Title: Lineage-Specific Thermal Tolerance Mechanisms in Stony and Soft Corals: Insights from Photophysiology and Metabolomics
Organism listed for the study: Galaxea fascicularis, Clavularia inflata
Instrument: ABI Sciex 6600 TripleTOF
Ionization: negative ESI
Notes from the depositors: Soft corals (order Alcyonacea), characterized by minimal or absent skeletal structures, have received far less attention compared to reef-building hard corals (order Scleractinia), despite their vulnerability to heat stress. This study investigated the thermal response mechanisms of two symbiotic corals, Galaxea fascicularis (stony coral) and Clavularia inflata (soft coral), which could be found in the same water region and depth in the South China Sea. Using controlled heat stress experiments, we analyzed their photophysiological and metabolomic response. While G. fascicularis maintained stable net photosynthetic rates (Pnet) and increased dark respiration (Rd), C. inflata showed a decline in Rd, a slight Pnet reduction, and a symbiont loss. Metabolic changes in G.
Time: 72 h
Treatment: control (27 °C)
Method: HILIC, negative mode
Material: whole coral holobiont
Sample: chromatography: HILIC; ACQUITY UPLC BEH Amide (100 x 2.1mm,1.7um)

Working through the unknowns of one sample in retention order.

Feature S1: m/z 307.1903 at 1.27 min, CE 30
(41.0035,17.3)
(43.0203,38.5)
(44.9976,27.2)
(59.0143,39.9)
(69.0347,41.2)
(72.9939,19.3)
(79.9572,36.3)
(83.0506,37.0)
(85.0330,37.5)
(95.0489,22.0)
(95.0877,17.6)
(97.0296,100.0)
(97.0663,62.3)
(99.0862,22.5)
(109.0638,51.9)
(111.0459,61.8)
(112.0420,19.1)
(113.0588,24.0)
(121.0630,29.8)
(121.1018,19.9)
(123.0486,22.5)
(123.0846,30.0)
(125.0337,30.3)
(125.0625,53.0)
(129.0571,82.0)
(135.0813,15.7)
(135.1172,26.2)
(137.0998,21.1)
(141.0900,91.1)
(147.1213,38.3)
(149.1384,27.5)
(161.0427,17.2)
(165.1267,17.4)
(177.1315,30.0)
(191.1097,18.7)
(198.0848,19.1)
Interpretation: Tentative composition C18H27O4-. A better scan would help confirm this. Much of the strong signal is not assigned to this ion.

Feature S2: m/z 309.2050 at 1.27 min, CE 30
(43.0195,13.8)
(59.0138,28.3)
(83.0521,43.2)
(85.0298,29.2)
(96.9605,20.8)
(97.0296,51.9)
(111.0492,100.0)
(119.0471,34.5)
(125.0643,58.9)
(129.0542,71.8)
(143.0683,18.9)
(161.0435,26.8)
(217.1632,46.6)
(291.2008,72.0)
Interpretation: Tentative composition C18H29O4-. A better scan would help confirm this. Much of the strong signal is not assigned to this ion.

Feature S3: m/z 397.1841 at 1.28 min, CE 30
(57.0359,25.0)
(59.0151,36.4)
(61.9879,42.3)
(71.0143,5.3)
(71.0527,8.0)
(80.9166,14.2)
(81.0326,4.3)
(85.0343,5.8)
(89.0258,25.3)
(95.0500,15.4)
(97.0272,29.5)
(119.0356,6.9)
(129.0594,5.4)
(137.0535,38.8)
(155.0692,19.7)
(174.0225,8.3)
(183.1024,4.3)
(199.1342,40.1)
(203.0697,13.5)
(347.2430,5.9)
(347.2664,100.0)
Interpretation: Tentative composition C20H29O8-. A better scan would help confirm this. Much of the strong signal is not assigned to this ion.
